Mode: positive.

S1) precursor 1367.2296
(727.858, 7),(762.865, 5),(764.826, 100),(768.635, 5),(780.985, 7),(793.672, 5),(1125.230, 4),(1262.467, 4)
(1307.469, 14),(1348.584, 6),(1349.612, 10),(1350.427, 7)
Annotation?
Best ion formula, uncertain: C94H160NO4+. Another ion of the same compound would help confirm this. Some main peaks are unassigned, so the spectrum may be mixed. tR 72.9 min.

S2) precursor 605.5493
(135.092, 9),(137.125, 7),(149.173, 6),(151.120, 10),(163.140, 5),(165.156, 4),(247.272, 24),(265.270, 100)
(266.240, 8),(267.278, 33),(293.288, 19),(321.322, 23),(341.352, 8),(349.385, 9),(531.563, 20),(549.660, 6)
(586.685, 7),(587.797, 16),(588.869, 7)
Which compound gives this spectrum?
Best ion formula, uncertain: C39H73O4+. tR 73.0 min.

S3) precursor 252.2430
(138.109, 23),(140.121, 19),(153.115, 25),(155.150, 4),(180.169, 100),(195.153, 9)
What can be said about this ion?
Ion formula C15H30N3+; adduct and structure open. A better scan would help confirm this. Some main peaks are unassigned, so the spectrum may be mixed. tR 73.0 min.

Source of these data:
Organism: Homo sapiens
Mass spectrometer: LTQ Orbitrap Velos
Study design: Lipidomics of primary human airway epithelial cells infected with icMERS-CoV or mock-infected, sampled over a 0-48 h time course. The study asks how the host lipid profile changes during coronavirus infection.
Treatment: icMERS-CoV infection
Time: 0 h
Material: primary human airway epithelial cells
Method: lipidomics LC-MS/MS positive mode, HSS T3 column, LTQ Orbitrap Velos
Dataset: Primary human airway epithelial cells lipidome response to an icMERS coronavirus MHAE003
